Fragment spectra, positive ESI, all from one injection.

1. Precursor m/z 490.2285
57.034 | 50 <C3H5O+>; 71.050 | 517 <C4H7O+>; 75.045 | 41 <C3H7O2+>; 83.050 | 41 <C5H7O+>;
85.029 | 1000 <C4H5O2+>; 111.044 | 41 <C6H7O2+>; 127.039 | 49; 129.055 | 707 <C6H9O3+>;
145.050 | 37; 147.065 | 241 <C6H11O4+>; 164.092 | 85 <C6H14NO4+>; 165.091 | 146 <C10H13O2+>
Result: Tentatively Eugenol rutinoside, C=CCc1ccc(OC2OC(COC3OC(C)C(O)C(O)C3O)C(O)C(O)C2O)c(OC)c1 or a related isomer (C22H32O11, [M+NH4]+). tR 289 s.
Structure candidates for C22H32O11 [M+NH4]+, most likely first: Eugenol rutinoside, C=CCc1ccc(OC2OC(COC3OC(C)C(O)C(O)C3O)C(O)C(O)C2O)c(OC)c1, p=0.35 | other, p=0.65

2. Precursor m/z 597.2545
147.044 | 299 <C9H7O2+>; 148.047 | 136; 165.055 | 40 <C9H9O3+>; 309.097 | 30;
331.190 | 181 <C20H27O4+>; 349.201 | 1000 <C20H29O5+>
Result: Likely formula C29H40O13 ([M+H]+, ion C29H41O13+). Likely class: Prenol lipids. tR 301 s.

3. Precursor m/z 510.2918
85.029 | 206 <C4H5O2+>; 93.070 | 57 <C7H9+>; 97.029 | 62 <C5H5O2+>; 107.086 | 62 <C8H11+>;
123.117 | 187 <C9H15+>; 127.039 | 139; 133.101 | 60 <C10H13+>; 135.117 | 66 <C10H15+>;
145.049 | 295 <C6H9O4+>; 151.112 | 887 <C10H15O+>; 153.091 | 73 <C9H13O2+>; 153.127 | 1000 <C10H17O+>;
163.060 | 131 <C6H11O5+>; 169.122 | 308 <C10H17O2+>; 313.164 | 84; 325.113 | 93 <C12H21O10+>;
331.175 | 162 <C16H27O7+>; 510.293 | 630 <precursor>
Result: Tentative composition C23H44NO11+. tR 270 s.

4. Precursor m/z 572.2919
81.070 | 94 <C6H9+>; 85.029 | 32; 95.086 | 34; 109.029 | 57 <C6H5O2+>;
123.117 | 442 <C9H15+>; 127.039 | 117; 141.127 | 36; 151.112 | 165 <C10H15O+>;
169.122 | 815 <C10H17O2+>; 187.133 | 491 <C10H19O3+>; 229.143 | 48 <C12H21O4+>; 249.112 | 79 <C14H17O4+>;
250.115 | 68; 251.117 | 59; 277.143 | 70 <C16H21O4+>; 295.154 | 228 <C16H23O5+>;
313.164 | 141 <C16H25O6+>; 331.175 | 1000 <C16H27O7+>
Result: Tentative composition C24H46NO14+. This ion alone may not settle the call. tR 256 s.

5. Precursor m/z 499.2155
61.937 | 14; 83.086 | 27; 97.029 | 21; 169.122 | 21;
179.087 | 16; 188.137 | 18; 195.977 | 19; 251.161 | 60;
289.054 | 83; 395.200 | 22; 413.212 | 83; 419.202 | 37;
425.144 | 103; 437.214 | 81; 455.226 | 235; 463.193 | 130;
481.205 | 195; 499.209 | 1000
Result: Neutral losses: H2O to 481.205, CO2 to 455.226. Small ions: 97.029 C5H5O2+, 83.086 C6H11+. Candidate ion formulas, none certain: C26H29F2N4O4+, score 0.22. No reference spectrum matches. tR 258 s.

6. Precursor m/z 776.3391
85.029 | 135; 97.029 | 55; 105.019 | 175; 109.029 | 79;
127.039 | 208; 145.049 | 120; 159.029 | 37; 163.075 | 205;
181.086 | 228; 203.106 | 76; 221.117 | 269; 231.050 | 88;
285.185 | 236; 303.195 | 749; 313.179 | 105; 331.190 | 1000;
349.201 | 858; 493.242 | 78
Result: Small ions: 109.029 C6H5O2+, 105.019 C3H5O4+, 97.029 C5H5O2+, 85.029 C4H5O2+. No confident formula. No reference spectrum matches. tR 287 s.

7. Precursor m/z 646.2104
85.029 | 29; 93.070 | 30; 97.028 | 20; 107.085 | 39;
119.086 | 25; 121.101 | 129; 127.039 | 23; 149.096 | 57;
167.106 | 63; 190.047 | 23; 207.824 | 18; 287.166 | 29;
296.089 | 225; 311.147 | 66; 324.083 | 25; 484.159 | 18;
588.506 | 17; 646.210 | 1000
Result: Small ions: 121.101 C9H13+, 119.086 C9H11+, 107.085 C8H11+, 93.070 C7H9+, 85.029 C4H5O2+. Candidate ion formulas, none certain: C29H37NNaO14+, score 0.14. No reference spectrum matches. tR 279 s.

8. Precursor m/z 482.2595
81.070 | 216 <C6H9+>; 85.029 | 44 <C4H5O2+>; 93.070 | 55 <C7H9+>; 95.086 | 69 <C7H11+>;
99.044 | 418 <C5H7O2+>; 109.029 | 62 <C6H5O2+>; 117.055 | 375 <C5H9O3+>; 123.117 | 764 <C9H15+>;
127.039 | 171; 141.127 | 50 <C9H17O+>; 151.112 | 276 <C10H15O+>; 169.122 | 1000 <C10H17O2+>;
187.133 | 586 <C10H19O3+>; 285.170 | 56 <C15H25O5+>; 289.052 | 56; 295.153 | 153;
313.164 | 148; 331.175 | 703 <C16H27O7+>
Result: Tentative composition C21H40NO11+. This ion alone may not settle the call. tR 286 s.

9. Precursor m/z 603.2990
85.029 | 20; 145.050 | 20; 147.044 | 24 <C9H7O2+>; 185.042 | 22 <C6H10NaO5+>;
363.089 | 540 <C12H20NaO11+>; 365.105 | 218 <C12H22NaO11+>; 441.153 | 45; 603.299 | 1000 <precursor>
Result: Likely formula C27H48O13 ([M+Na]+, ion C27H48NaO13+). This scan alone may not settle the call. tR 278 s.
Structure candidates for C27H48O13 [M+Na]+, most likely first: C=CC(C)(CCC=C(C)CCC(OC1OC(CO)C(O)C(O)C1O)C(C)(C)O)OC1OC(CO)C(O)C(O)C1O (in silico), p=0.11 | C=CC(C)(CCC=C(C)CCC(O)C(C)(C)OC1OC(CO)C(O)C(O)C1O)OC1OC(CO)C(O)C(O)C1O (in silico), p=0.04 | other, p=0.85

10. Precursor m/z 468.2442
69.034 | 33; 79.055 | 45 <C6H7+>; 85.029 | 42 <C4H5O2+>; 93.070 | 254 <C7H9+>;
97.029 | 46 <C5H5O2+>; 107.086 | 207 <C8H11+>; 109.029 | 43 <C6H5O2+>; 119.086 | 48 <C9H11+>;
121.101 | 1000 <C9H13+>; 127.039 | 75; 131.086 | 35; 139.112 | 56 <C9H15O+>;
145.050 | 47 <C6H9O4+>; 149.096 | 512 <C10H13O+>; 167.107 | 364 <C10H15O2+>; 293.138 | 208;
311.148 | 665
Result: Tentative composition C20H38NO11+. This ion alone may not settle the call. tR 252 s.

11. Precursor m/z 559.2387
95.050 | 181 <C6H7O+>; 157.101 | 1000 <C12H13+>; 201.091 | 306 <C13H13O2+>; 217.047 | 90;
245.117 | 119 <C15H17O3+>; 249.128 | 241 <C18H17O+>; 251.142 | 102 <C18H19O+>; 267.138 | 273 <C18H19O2+>;
269.153 | 83 <C18H21O2+>; 277.121 | 77; 285.149 | 100 <C18H21O3+>; 295.133 | 576 <C19H19O3+>;
297.149 | 225 <C19H21O3+>; 313.143 | 510; 325.142 | 92; 331.154 | 151 <C19H23O5+>;
343.156 | 74; 361.165 | 436 <C20H25O6+>
Result: Likely formula C26H38O13 ([M+H]+, ion C26H39O13+). Likely class: Prenol lipids. tR 284 s.
Structure candidates for C26H38O13 [M+H]+, most likely first: Glaucarubol 15-O-glucopyranoside, CC1=CC(O)C(O)C2(C)C1CC1OC(=O)C(OC3OC(CO)C(O)C(O)C3O)C3C(C)C(O)C4(O)OCC13C42, p=0.29 | CC1=CC(OC2OC(CO)C(O)C(O)C2O)C(O)C2(C)C1CC1OC(=O)C(O)C3C(C)C(O)C4(O)OCC13C42, p=0.06 | Yadanziolide U, CC1=CC(=O)C(O)C2(C)C1CC1OC(=O)C(O)C3C(COC4OC(CO)C(O)C(O)C4O)C(O)C(O)C2C13C, p=0.05 | other, p=0.60

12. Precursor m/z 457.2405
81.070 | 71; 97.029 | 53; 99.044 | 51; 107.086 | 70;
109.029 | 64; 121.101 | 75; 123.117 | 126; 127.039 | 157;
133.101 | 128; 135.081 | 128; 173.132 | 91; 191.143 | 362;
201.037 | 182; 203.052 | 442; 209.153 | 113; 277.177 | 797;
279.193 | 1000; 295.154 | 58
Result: Neutral losses: C6H12O6 to 277.177. Small ions: 173.132 C13H17+, 133.101 C10H13+, 123.117 C9H15+, 121.101 C9H13+, 109.029 C6H5O2+, 107.086 C8H11+, 99.044 C5H7O2+, 97.029 C5H5O2+, 81.070 C6H9+. No confident formula. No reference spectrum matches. tR 263 s.

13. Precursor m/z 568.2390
85.029 | 33; 161.060 | 49 <C10H9O2+>; 167.070 | 1000 <C9H11O3+>; 175.075 | 238 <C11H11O2+>;
179.070 | 125 <C10H11O3+>; 187.075 | 123 <C12H11O2+>; 191.070 | 138 <C11H11O3+>; 193.086 | 33;
199.075 | 38; 205.086 | 73 <C12H13O3+>; 281.117 | 47 <C18H17O3+>; 309.111 | 83 <C19H17O4+>;
321.112 | 52; 326.115 | 34; 341.138 | 282 <C20H21O5+>; 353.137 | 97;
359.149 | 120 <C20H23O6+>; 371.148 | 126 <C21H23O6+>
Result: Tentatively Scorzonoside, COc1cc(C2Oc3c(OC)cc(C=CCO)cc3C2CO)cc(OC)c1OC1OC(CO)C(O)C(O)C1O or a related isomer (C27H34O12, [M+NH4]+). Likely class: 2-arylbenzofuran flavonoids. tR 266 s.
Structure candidates for C27H34O12 [M+NH4]+, most likely first: Scorzonoside, COc1cc(C2Oc3c(OC)cc(C=CCO)cc3C2CO)cc(OC)c1OC1OC(CO)C(O)C(O)C1O, p=0.13 | COc1cc(C2Oc3c(OC)cc(C=CCO)cc3C2COC2OC(CO)C(O)C(O)C2O)cc(OC)c1O, p=0.04 | other, p=0.83

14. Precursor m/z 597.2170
127.039 | 65; 167.070 | 350 <C9H11O3+>; 181.049 | 337 <C9H9O4+>; 187.075 | 67 <C12H11O2+>;
219.101 | 74 <C13H15O3+>; 221.080 | 62 <C12H13O4+>; 233.081 | 558 <C13H13O4+>; 251.092 | 66 <C13H15O5+>;
263.091 | 315 <C14H15O5+>; 287.055 | 82 <C15H11O6+>; 288.058 | 68; 289.060 | 80;
367.117 | 48; 387.143 | 173 <C21H23O7+>; 399.143 | 156 <C22H23O7+>; 417.154 | 1000 <C22H25O8+>;
435.166 | 80 <C22H27O9+>; 451.113 | 53
Result: Tentatively COc1cc(C(=O)C2COC(c3cc(OC)c(OC4OC(CO)C(O)C(O)C4O)c(OC)c3)C2CO)cc(OC)c1O or a related isomer (C28H36O14, [M+H]+). Likely class: Lignan glycosides. tR 264 s.

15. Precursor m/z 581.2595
85.029 | 58 <C4H5O2+>; 127.039 | 49; 163.075 | 39; 181.085 | 52;
189.091 | 32; 203.107 | 82 <C13H15O2+>; 207.102 | 65 <C12H15O3+>; 221.117 | 357 <C13H17O3+>;
227.107 | 48 <C15H15O2+>; 245.117 | 59 <C15H17O3+>; 255.138 | 45 <C17H19O2+>; 259.133 | 55 <C16H19O3+>;
297.185 | 324 <C20H25O2+>; 315.195 | 1000 <C20H27O3+>; 333.206 | 644 <C20H29O4+>
Result: Likely formula C29H40O12 ([M+H]+, ion C29H41O12+). tR 297 s.

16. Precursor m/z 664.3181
81.070 | 118 <C6H9+>; 95.086 | 59 <C7H11+>; 97.101 | 34; 109.028 | 58 <C6H5O2+>;
111.080 | 35; 123.117 | 559 <C9H15+>; 127.039 | 142; 133.102 | 46 <C10H13+>;
141.127 | 46 <C9H17O+>; 147.044 | 36; 151.112 | 174 <C10H15O+>; 169.122 | 914 <C10H17O2+>;
187.133 | 519 <C10H19O3+>; 229.143 | 39; 277.143 | 74 <C16H21O4+>; 295.153 | 305 <C16H23O5+>;
313.165 | 186 <C16H25O6+>; 331.175 | 1000 <C16H27O7+>
Result: Tentative composition C30H50NO15+. This scan alone may not settle the call. tR 284 s.

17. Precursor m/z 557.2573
133.101 | 19 <C10H13+>; 175.148 | 39 <C13H19+>; 201.036 | 16; 203.053 | 376 <C6H12NaO6+>;
359.111 | 22; 360.116 | 67; 377.193 | 281 <C19H30NaO6+>; 379.208 | 53 <C19H32NaO6+>;
557.255 | 1000 <precursor>
Result: Tentatively CC1=C(C=CC(C)OC2OC(CO)C(O)C(O)C2O)C(C)(C)CC(OC2OC(CO)C(O)C(O)C2O)C1 or a related isomer (C25H42O12, [M+Na]+). tR 257 s.
Structure candidates for C25H42O12 [M+Na]+, most likely first: CC1=C(C=CC(C)OC2OC(CO)C(O)C(O)C2O)C(C)(C)CC(OC2OC(CO)C(O)C(O)C2O)C1, p=0.59 | other, p=0.41

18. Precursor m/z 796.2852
69.034 | 166 <C4H5O+>; 85.029 | 440 <C4H5O2+>; 97.029 | 153 <C5H5O2+>; 105.019 | 307 <C3H5O4+>;
109.029 | 441 <C6H5O2+>; 111.044 | 152 <C6H7O2+>; 127.039 | 1000; 129.055 | 193 <C6H9O3+>;
145.049 | 406 <C6H9O4+>; 169.050 | 240 <C8H9O4+>; 187.060 | 501 <C8H11O5+>; 189.076 | 268 <C8H13O5+>;
191.070 | 129 <C11H11O3+>; 205.071 | 436 <C8H13O6+>; 213.039 | 156 <C9H9O6+>; 229.070 | 122 <C10H13O6+>;
231.050 | 262 <C9H11O7+>; 273.059 | 145
Result: Likely formula C33H46O21 ([M+NH4]+, ion C33H50NO21+). tR 287 s.

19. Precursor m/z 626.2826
71.050 | 91 <C4H7O+>; 85.029 | 146 <C4H5O2+>; 121.102 | 59 <C9H13+>; 123.117 | 78 <C9H15+>;
127.039 | 69; 129.055 | 108 <C6H9O3+>; 147.044 | 501 <C9H7O2+>; 151.111 | 69;
163.039 | 1000 <C9H7O3+>; 169.122 | 128 <C10H17O2+>; 181.048 | 58; 205.086 | 52 <C12H13O3+>;
309.096 | 142 <C15H17O7+>; 325.092 | 359 <C15H17O8+>; 325.127 | 64 <C16H21O7+>; 331.173 | 133;
450.234 | 48 <C20H36NO10+>; 475.707 | 48
Result: Tentative composition C30H44NO13+. This scan alone may not settle the call. tR 280 s.

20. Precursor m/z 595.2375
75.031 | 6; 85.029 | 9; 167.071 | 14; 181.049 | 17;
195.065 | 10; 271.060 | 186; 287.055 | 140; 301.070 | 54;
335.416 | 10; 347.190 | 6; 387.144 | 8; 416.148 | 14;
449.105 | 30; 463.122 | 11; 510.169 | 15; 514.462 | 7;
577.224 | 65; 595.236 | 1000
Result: Candidate ion formulas, none certain: C24H39N2O15+, score 0.13. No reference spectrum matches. tR 282 s.

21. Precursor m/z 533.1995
203.052 | 145 <C6H12NaO6+>; 353.135 | 210 <C19H22NaO5+>; 533.199 | 1000 <precursor>
Result: Tentative composition C25H34NaO11+. tR 270 s.

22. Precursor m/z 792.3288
97.029 | 783 <C5H5O2+>; 107.086 | 58 <C8H11+>; 135.081 | 32; 153.091 | 50 <C9H13O2+>;
163.075 | 748 <C10H11O2+>; 181.086 | 123 <C10H13O3+>; 199.076 | 112 <C13H11O2+>; 203.107 | 38;
231.101 | 85; 259.096 | 101 <C15H15O4+>; 277.107 | 463 <C15H17O5+>; 295.117 | 1000 <C15H19O6+>;
313.128 | 480 <C15H21O7+>; 379.154 | 31; 439.160 | 128 <C21H27O10+>; 457.168 | 101
Result: Tentative composition C35H54NO19+. tR 275 s.

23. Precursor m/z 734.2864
69.034 | 38; 85.029 | 37; 109.029 | 35; 111.044 | 49 <C6H7O2+>;
121.065 | 114 <C8H9O+>; 127.039 | 66; 129.055 | 112 <C6H9O3+>; 138.091 | 60;
180.102 | 1000 <C10H14NO2+>; 187.060 | 75 <C8H11O5+>; 189.076 | 103 <C8H13O5+>; 205.071 | 87 <C8H13O6+>;
368.170 | 50 <C18H26NO7+>
Result: Ion formula C32H48NO18+; adduct and structure open. Likely class: Saccharolipids. This scan alone may not settle the call. tR 272 s.

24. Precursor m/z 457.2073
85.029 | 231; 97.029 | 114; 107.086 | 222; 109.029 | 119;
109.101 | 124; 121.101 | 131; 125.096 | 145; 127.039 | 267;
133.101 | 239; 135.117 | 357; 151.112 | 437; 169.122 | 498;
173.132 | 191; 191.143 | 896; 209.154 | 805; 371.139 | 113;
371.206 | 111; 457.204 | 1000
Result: Neutral losses: C12H20O10 to 133.101. Candidate ion formulas, none certain: C22H33O10+, score 0.90. If right, neutral C22H32O10, [M+H]+. If C22H33O10+: fragment formulas: 371.206 C19H31O7+, 209.154 C13H21O2+, 191.143 C13H19O+, 173.132 C13H17+, 169.122 C10H17O2+, 151.112 C10H15O+, 135.117 C10H15+, 133.101 C10H13+, 125.096 C8H13O+, 121.101 C9H13+, 109.101 C8H13+, 109.029 C6H5O2+, 107.086 C8H11+, 97.029 C5H5O2+, 85.029 C4H5O2+. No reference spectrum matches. tR 275 s.

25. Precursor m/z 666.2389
81.070 | 166 <C6H9+>; 93.070 | 346 <C7H9+>; 95.086 | 304 <C7H11+>; 105.019 | 105 <C3H5O4+>;
105.070 | 199 <C8H9+>; 107.086 | 199 <C8H11+>; 109.101 | 549 <C8H13+>; 119.086 | 232 <C9H11+>;
121.101 | 280 <C9H13+>; 123.117 | 130 <C9H15+>; 127.039 | 182; 133.101 | 199 <C10H13+>;
135.117 | 356 <C10H15+>; 147.117 | 455 <C11H15+>; 161.132 | 170 <C12H17+>; 203.179 | 986 <C15H23+>;
274.107 | 1000 <C15H16NO4+>; 462.175 | 229 <C23H28NO9+>
Result: Tentative composition C31H40NO15+. tR 299 s.

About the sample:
Organism: Teucrium scorodonia
Acquired on: Orbitrap Fusion
Setting: botanical garden, adult live plants
Material: leaf
Title: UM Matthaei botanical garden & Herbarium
